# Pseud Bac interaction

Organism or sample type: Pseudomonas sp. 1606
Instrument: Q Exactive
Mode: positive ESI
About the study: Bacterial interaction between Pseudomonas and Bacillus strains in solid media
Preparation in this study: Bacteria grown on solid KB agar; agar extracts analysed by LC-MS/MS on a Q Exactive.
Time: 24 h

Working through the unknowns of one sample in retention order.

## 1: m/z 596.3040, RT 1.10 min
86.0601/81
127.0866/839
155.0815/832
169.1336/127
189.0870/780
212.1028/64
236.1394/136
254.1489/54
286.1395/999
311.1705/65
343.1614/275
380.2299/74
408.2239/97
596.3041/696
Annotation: Ion C26H42N7O9+, likely [M+H]+ of C26H41N7O9; structure open. Likely class: Polypeptides.
Structure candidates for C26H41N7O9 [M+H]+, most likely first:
  CC(C)C(NC(=O)C1CCCN1C(=O)CN)C(=O)NCC(=O)N1CCCC1C(=O)N1CC(O)CC1C(=O)NCC(=O)O (in silico), p=0.13
  none of these, p=0.87
Annotated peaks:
  86.0601: C4H8NO+
  169.1336: C9H17N2O+
  189.0870: C7H13N2O4+
  212.1028: C9H14N3O3+
  236.1394: C12H18N3O2+
  286.1395: C12H20N3O5+
  343.1614: C14H23N4O6+
  380.2299: C18H30N5O4+
  596.3041: precursor

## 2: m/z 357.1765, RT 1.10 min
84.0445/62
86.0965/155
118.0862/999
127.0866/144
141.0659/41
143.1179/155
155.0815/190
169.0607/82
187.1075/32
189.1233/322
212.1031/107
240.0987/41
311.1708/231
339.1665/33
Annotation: Ion C15H25N4O6+, likely [M+H]+ of C15H24N4O6; structure open.
Structure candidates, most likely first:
  CC(NC(=O)CNC(=O)C1CCC(=O)N1)C(=O)NC(C(=O)O)C(C)C as [M+H]+ (in silico), p=0.15
  CC(NC(=O)CNC(=O)C(N)CCC(=O)O)C(=O)NC(C(=O)O)C(C)C as [M+H-H2O]+ (in silico), p=0.03
  none of these, p=0.82
Annotated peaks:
  84.0445: C4H6NO+
  86.0965: C5H12N+
  118.0862: C5H12NO2+
  141.0659: C6H9N2O2+
  143.1179: C7H15N2O+
  169.0607: C7H9N2O3+ (loss of C8H16N2O3)
  189.1233: C8H17N2O3+ (loss of C7H8N2O3)
  212.1031: C9H14N3O3+ (loss of C6H11NO3)
  240.0987: C10H14N3O4+ (loss of C5H11NO2)
  311.1708: C14H23N4O4+ (loss of CH2O2)

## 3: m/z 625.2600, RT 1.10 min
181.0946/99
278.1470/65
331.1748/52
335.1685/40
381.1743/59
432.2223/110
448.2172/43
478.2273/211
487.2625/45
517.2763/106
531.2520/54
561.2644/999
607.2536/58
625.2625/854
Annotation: Best ion formula, uncertain: C25H42N6NaO9S+. This ion alone may not settle the call.
Annotated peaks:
  181.0946: C7H14N2NaO2+
  448.2172: C19H31N5NaO6+ (loss of C6H11NO3S)
  478.2273: C20H33N5NaO7+ (loss of C5H9NO2S)
  531.2520: C23H36N6NaO7+ (loss of C2H6O2S)
  561.2644: C24H38N6NaO8+ (loss of CH4OS)
  607.2536: C25H40N6NaO8S+ (loss of H2O)
  625.2625: precursor

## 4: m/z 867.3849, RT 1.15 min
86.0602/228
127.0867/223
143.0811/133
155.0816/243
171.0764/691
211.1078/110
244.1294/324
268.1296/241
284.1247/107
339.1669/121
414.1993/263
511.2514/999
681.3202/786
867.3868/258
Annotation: Best ion formula, uncertain: C36H55N10O15+.
Annotated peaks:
  86.0602: C4H8NO+
  143.0811: C6H11N2O2+
  171.0764: C7H11N2O3+
  211.1078: C10H15N2O3+
  244.1294: C10H18N3O4+
  867.3868: precursor

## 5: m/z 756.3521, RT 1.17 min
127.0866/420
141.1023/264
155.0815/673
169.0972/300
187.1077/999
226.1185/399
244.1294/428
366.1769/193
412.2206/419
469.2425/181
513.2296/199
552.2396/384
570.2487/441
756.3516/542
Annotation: Best ion formula, uncertain: C31H50N9O13+.
Annotated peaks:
  141.1023: C7H13N2O+
  169.0972: C8H13N2O2+
  187.1077: C8H15N2O3+
  226.1185: C10H16N3O3+
  244.1294: C10H18N3O4+
  570.2487: C18H36N9O12+ (loss of C13H14O)
  756.3516: precursor

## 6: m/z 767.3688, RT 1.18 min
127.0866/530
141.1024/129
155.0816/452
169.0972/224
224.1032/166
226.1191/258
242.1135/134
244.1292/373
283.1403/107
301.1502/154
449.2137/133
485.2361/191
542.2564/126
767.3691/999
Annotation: Ion C32H51N10O12+, likely [M+H]+ of C32H50N10O12; structure open.
Structure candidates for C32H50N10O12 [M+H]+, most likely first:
  CC(NC(=O)C1CCCN1C(=O)CN)C(=O)NCC(=O)N1CCCC1C(=O)NC(CO)C(=O)NCC(=O)N1CCCC1C(=O)NC(C)C(=O)NCC(=O)O (in silico), p=0.12
  none of these, p=0.88
Annotated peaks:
  141.1024: C7H13N2O+
  169.0972: C8H13N2O2+
  224.1032: C10H14N3O3+
  226.1191: C10H16N3O3+
  242.1135: C10H16N3O4+
  244.1292: C10H18N3O4+
  283.1403: C12H19N4O4+
  542.2564: C22H36N7O9+
  767.3691: precursor

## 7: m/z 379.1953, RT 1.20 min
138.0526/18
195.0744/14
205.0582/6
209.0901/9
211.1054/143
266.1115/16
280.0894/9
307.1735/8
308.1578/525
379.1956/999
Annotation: Best ion formula, uncertain: C16H28N4NaO5+.
Annotated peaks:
  211.1054: C8H16N2NaO3+ (loss of C8H12N2O2)
  308.1578: C13H23N3NaO4+ (loss of C3H5NO)
  379.1956: precursor

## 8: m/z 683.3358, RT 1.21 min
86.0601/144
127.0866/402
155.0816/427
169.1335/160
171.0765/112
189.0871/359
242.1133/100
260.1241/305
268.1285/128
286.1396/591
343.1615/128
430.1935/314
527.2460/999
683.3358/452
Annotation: Ion C29H47N8O11+, likely [M+H]+ of C29H46N8O11; structure open.
Annotated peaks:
  86.0601: C4H8NO+
  169.1335: C9H17N2O+
  171.0765: C7H11N2O3+
  189.0871: C7H13N2O4+
  242.1133: C10H16N3O4+
  260.1241: C10H18N3O5+
  268.1285: C12H18N3O4+
  286.1396: C12H20N3O5+
  430.1935: C17H28N5O8+
  527.2460: C22H35N6O9+ (loss of C7H12N2O2)
  683.3358: precursor

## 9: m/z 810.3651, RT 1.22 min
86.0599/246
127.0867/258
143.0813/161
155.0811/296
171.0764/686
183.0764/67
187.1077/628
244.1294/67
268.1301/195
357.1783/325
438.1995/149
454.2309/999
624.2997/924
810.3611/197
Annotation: Ion C34H52N9O14+, likely [M+H]+ of C34H51N9O14; structure open.
Structure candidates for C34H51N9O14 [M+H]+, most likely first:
  CC(NC(=O)C1CCCN1C(=O)CNC(=O)C1CC(O)CN1C(=O)C1CCCN1C(=O)CNC(=O)C1CC(O)CN1C(=O)C(CCC(=O)O)NC(=O)CN)C(=O)O (in silico), p=0.14
  none of these, p=0.86
Annotated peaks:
  86.0599: C4H8NO+
  143.0813: C6H11N2O2+
  171.0764: C7H11N2O3+
  183.0764: C8H11N2O3+
  187.1077: C8H15N2O3+
  244.1294: C10H18N3O4+
  810.3611: precursor

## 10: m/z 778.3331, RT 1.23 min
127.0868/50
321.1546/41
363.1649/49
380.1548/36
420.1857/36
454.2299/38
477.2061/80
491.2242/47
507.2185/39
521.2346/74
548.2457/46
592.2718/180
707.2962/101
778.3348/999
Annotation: No formula scored well. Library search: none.

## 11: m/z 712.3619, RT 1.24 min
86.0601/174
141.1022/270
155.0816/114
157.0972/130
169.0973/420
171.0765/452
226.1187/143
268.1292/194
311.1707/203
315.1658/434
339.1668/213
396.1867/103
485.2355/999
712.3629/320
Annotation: Small ions: 171.0765 C7H11N2O3+, 169.0973 C8H13N2O2+, 157.0972 C7H13N2O2+, 141.1022 C7H13N2O+, 86.0601 C4H8NO+. Ranked ion formulas (unconfirmed): C29H54N5O15+ (98% of fragment height). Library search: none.

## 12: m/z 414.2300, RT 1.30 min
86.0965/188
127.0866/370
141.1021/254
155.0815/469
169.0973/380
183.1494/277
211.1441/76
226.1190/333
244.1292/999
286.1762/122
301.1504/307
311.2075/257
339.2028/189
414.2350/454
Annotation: Small ions: 169.0973 C8H13N2O2+, 141.1021 C7H13N2O+, 86.0965 C5H12N+. No formula scored well. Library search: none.

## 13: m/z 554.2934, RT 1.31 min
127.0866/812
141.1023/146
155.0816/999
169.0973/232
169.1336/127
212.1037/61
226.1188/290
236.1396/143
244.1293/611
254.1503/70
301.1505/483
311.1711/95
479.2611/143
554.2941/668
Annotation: Ion C24H40N7O8+, likely [M+H]+ of C24H39N7O8; structure open. Likely class: Polypeptides.
Structure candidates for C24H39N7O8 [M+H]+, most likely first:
  CC(NC(=O)C1CCCN1C(=O)CNC(=O)C(NC(=O)C1CCCN1C(=O)CN)C(C)C)C(=O)NCC(=O)O (in silico), p=0.13
  none of these, p=0.87
Annotated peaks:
  141.1023: C7H13N2O+
  169.0973: C8H13N2O2+
  169.1336: C9H17N2O+
  212.1037: C9H14N3O3+
  226.1188: C10H16N3O3+
  236.1396: C12H18N3O2+
  244.1293: C10H18N3O4+
  254.1503: C12H20N3O3+
  301.1505: C12H21N4O5+
  479.2611: C22H35N6O6+ (loss of C2H5NO2)
  554.2941: precursor

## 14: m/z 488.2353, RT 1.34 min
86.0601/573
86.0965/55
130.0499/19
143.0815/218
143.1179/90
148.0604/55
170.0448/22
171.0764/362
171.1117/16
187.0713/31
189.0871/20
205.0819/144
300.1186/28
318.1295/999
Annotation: [M+H]+ of C20H33N5O9; a weak lead is CC(C)CC(NC(=O)CN)C(=O)N1CC(O)CC1C(=O)NCC(=O)NC(CCC(=O)O)C(=O)O or something close to it.
Structure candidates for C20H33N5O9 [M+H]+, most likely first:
  CC(C)CC(NC(=O)CN)C(=O)N1CC(O)CC1C(=O)NCC(=O)NC(CCC(=O)O)C(=O)O, p=0.41
  CCC(C)C(NC(=O)CN)C(=O)N1CC(O)CC1C(=O)NCC(=O)NC(CCC(=O)O)C(=O)O (in silico), p=0.04
  none of these, p=0.55
Annotated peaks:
  86.0601: C4H8NO+
  86.0965: C5H12N+
  143.0815: C6H11N2O2+
  143.1179: C7H15N2O+
  148.0604: C5H10NO4+
  171.0764: C7H11N2O3+
  205.0819: C7H13N2O5+
  318.1295: C12H20N3O7+ (loss of C8H14N2O2)

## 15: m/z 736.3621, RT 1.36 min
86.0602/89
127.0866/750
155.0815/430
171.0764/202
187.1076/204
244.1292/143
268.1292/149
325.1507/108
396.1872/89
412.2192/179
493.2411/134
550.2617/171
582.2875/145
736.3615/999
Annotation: Ion C32H50N9O11+, likely [M+H]+ of C32H49N9O11; structure open.
Structure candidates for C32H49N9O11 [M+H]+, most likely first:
  CC(NC(=O)C1CCCN1C(=O)CNC(=O)C(C)NC(=O)C1CCCN1C(=O)CNC(=O)C1CC(O)CN1C(=O)C1CCCN1C(=O)CN)C(=O)O (in silico), p=0.16
  none of these, p=0.84
Annotated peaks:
  86.0602: C4H8NO+
  171.0764: C7H11N2O3+
  187.1076: C8H15N2O3+
  244.1292: C10H18N3O4+
  268.1292: C12H18N3O4+
  550.2617: C24H36N7O8+ (loss of C8H14N2O3)
  582.2875: C25H40N7O9+ (loss of C7H10N2O2)
  736.3615: precursor

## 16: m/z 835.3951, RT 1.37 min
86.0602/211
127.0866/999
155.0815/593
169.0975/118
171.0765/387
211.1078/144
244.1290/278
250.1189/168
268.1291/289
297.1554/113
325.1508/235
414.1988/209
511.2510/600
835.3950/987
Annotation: Ion C36H55N10O13+, likely [M+H]+ of C36H54N10O13; structure open.
Structure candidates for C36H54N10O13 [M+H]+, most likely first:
  CC(NC(=O)C1CCCN1C(=O)CNC(=O)C1CC(O)CN1C(=O)C1CCCN1C(=O)CNC(=O)C1CC(O)CN1C(=O)C1CCCN1C(=O)CN)C(=O)NCC(=O)O (in silico), p=0.18
  none of these, p=0.82
Annotated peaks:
  86.0602: C4H8NO+
  169.0975: C8H13N2O2+
  171.0765: C7H11N2O3+
  211.1078: C10H15N2O3+
  244.1290: C10H18N3O4+
  250.1189: C12H16N3O3+
  268.1291: C12H18N3O4+
  325.1508: C14H21N4O5+
  835.3950: precursor

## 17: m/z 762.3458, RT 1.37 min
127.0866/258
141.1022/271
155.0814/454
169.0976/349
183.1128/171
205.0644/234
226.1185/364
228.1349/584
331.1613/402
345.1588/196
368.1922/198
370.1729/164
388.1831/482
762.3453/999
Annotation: Best ion formula, uncertain: C30H52N9O12S+.
Annotated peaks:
  141.1022: C7H13N2O+
  331.1613: C13H23N4O6+
  762.3453: precursor

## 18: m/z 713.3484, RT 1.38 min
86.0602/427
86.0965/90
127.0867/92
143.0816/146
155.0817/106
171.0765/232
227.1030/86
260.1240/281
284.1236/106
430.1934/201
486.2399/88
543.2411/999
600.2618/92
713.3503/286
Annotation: Small ions: 171.0765 C7H11N2O3+, 143.0816 C6H11N2O2+, 86.0965 C5H12N+, 86.0602 C4H8NO+. No formula scored well. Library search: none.

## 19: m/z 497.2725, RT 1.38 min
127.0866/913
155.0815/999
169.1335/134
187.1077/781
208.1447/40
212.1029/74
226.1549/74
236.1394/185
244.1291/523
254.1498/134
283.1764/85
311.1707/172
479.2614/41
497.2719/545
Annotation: Likely CC(NC(=O)C1CCCN1C(=O)CNC(=O)C(NC(=O)C1CCCN1C(=O)CN)C(C)C)C(=O)O or a close isomer (C22H36N6O7, [M+H]+).
Structure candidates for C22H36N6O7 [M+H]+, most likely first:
  CC(NC(=O)C1CCCN1C(=O)CNC(=O)C(NC(=O)C1CCCN1C(=O)CN)C(C)C)C(=O)O, p=0.76
  none of these, p=0.24
Annotated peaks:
  169.1335: C9H17N2O+
  187.1077: C8H15N2O3+
  212.1029: C9H14N3O3+
  226.1549: C11H20N3O2+
  236.1394: C12H18N3O2+
  244.1291: C10H18N3O4+
  254.1498: C12H20N3O3+
  283.1764: C13H23N4O3+
  311.1707: C14H23N4O4+ (loss of C8H14N2O3)
  479.2614: C22H35N6O6+ (loss of H2O)
  497.2719: precursor

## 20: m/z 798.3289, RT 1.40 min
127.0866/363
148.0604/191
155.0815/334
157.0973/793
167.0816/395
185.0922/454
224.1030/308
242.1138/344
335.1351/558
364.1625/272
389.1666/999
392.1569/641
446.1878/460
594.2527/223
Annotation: Small ions: 167.0816 C8H11N2O2+, 157.0973 C7H13N2O2+, 148.0604 C5H10NO4+. No formula scored well. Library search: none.

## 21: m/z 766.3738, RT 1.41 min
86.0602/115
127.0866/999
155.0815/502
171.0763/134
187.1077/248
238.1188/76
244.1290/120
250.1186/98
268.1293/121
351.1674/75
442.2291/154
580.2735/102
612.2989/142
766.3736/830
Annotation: Ion C33H52N9O12+, likely [M+H]+ of C33H51N9O12; structure open.
Annotated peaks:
  86.0602: C4H8NO+
  171.0763: C7H11N2O3+
  187.1077: C8H15N2O3+
  238.1188: C11H16N3O3+
  244.1290: C10H18N3O4+
  250.1186: C12H16N3O3+
  268.1293: C12H18N3O4+
  612.2989: C26H42N7O10+ (loss of C7H10N2O2)
  766.3736: precursor

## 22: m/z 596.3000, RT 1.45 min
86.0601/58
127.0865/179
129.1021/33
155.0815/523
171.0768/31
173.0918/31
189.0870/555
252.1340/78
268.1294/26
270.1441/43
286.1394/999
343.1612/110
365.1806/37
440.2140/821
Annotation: Small ions: 86.0601 C4H8NO+. No formula scored well. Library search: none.

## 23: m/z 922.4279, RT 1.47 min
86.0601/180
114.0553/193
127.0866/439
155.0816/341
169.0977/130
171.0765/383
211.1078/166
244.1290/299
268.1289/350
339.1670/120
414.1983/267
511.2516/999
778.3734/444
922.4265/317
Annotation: Ion C39H60N11O15+, likely [M+H]+ of C39H59N11O15; structure open.
Structure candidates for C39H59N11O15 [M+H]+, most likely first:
  CC(NC(=O)C1CCCN1C(=O)CNC(=O)C1CC(O)CN1C(=O)C1CCCN1C(=O)CNC(=O)C1CC(O)CN1C(=O)C1CCCN1C(=O)CNC(=O)C(N)CO)C(=O)NCC(=O)O (in silico), p=0.10
  none of these, p=0.90
Annotated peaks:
  86.0601: C4H8NO+
  114.0553: C5H8NO2+
  169.0977: C8H13N2O2+
  171.0765: C7H11N2O3+
  211.1078: C10H15N2O3+
  244.1290: C10H18N3O4+
  268.1289: C12H18N3O4+
  922.4265: precursor

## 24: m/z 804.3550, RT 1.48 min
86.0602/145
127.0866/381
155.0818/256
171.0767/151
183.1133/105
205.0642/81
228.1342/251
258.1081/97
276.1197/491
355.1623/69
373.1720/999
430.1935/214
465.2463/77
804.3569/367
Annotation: Ion C32H54N9O13S+, likely [M+H]+ of C32H53N9O13S; structure open.
Annotated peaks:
  86.0602: C4H8NO+
  171.0767: C7H11N2O3+
  258.1081: C10H16N3O5+
  804.3569: precursor

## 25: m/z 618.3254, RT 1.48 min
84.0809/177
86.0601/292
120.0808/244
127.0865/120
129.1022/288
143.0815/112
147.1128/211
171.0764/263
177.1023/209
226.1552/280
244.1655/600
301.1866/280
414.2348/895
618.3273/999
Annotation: Likely NCCCCC(NC(=O)C1CCCN1C(=O)CNC(=O)C1CC(O)CN1C(=O)C(Cc1ccccc1)NC(=O)CN)C(=O)O or a close isomer (C29H43N7O8, [M+H]+). Likely class: Carboxylic acids and derivatives.
Structure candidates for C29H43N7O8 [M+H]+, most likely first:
  NCCCCC(NC(=O)C1CCCN1C(=O)CNC(=O)C1CC(O)CN1C(=O)C(Cc1ccccc1)NC(=O)CN)C(=O)O, p=0.75
  none of these, p=0.25
Annotated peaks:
  84.0809: C5H10N+
  86.0601: C4H8NO+
  120.0808: C8H10N+
  129.1022: C6H13N2O+
  143.0815: C6H11N2O2+
  147.1128: C6H15N2O2+
  171.0764: C7H11N2O3+
  177.1023: C10H13N2O+
  226.1552: C11H20N3O2+
  244.1655: C11H22N3O3+
  301.1866: C13H25N4O4+
  414.2348: C18H32N5O6+
  618.3273: precursor

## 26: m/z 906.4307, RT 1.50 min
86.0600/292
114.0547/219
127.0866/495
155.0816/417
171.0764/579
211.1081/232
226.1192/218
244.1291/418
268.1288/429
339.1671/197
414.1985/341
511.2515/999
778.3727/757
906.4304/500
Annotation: Best ion formula, uncertain: C39H60N11O14+.
Annotated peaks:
  86.0600: C4H8NO+
  114.0547: C5H8NO2+
  171.0764: C7H11N2O3+
  211.1081: C10H15N2O3+
  226.1192: C10H16N3O3+
  244.1291: C10H18N3O4+
  268.1288: C12H18N3O4+
  778.3727: C34H52N9O12+ (loss of C5H8N2O2)
  906.4304: precursor

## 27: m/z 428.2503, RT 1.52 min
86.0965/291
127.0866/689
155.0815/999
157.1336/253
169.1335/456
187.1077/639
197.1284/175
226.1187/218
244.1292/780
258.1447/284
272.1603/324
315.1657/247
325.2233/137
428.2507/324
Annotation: Ion C19H34N5O6+, likely [M+H]+ of C19H33N5O6; structure open.
Structure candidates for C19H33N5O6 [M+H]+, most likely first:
  CC(C)C(N)C(=O)N1CCCC1C(=O)NCC(=O)NC(C(=O)NCC(=O)O)C(C)C, p=0.10
  none of these, p=0.90
Annotated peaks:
  86.0965: C5H12N+
  157.1336: C8H17N2O+
  169.1335: C9H17N2O+
  187.1077: C8H15N2O3+
  197.1284: C10H17N2O2+
  226.1187: C10H16N3O3+
  244.1292: C10H18N3O4+ (loss of C9H16N2O2)
  258.1447: C11H20N3O4+ (loss of C8H14N2O2)
  272.1603: C12H22N3O4+ (loss of C7H12N2O2)
  315.1657: C13H23N4O5+ (loss of C6H11NO)
  325.2233: C16H29N4O3+ (loss of C3H5NO3)
  428.2507: precursor

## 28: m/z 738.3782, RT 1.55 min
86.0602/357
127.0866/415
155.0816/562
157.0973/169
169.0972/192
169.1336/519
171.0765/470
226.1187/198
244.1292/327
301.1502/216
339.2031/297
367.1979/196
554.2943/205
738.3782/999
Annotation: Best ion formula, uncertain: C32H52N9O11+.
Annotated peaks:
  86.0602: C4H8NO+
  157.0973: C7H13N2O2+
  169.0972: C8H13N2O2+
  169.1336: C9H17N2O+
  171.0765: C7H11N2O3+
  226.1187: C10H16N3O3+
  244.1292: C10H18N3O4+
  738.3782: precursor

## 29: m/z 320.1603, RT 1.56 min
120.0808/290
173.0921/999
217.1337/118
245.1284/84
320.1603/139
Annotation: Likely Phe-Pro-Gly, NC(Cc1ccccc1)C(=O)N1CCCC1C(=O)NCC(=O)O or a close isomer (C16H21N3O4, [M+H]+).
Structure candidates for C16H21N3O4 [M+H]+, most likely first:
  Phe-Pro-Gly, NC(Cc1ccccc1)C(=O)N1CCCC1C(=O)NCC(=O)O, p=0.81
  none of these, p=0.19
Annotated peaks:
  120.0808: C8H10N+
  173.0921: C7H13N2O3+ (loss of C9H9NO)
  217.1337: C13H17N2O+ (loss of C3H5NO3)
  245.1284: C14H17N2O2+ (loss of C2H5NO2)
  320.1603: precursor
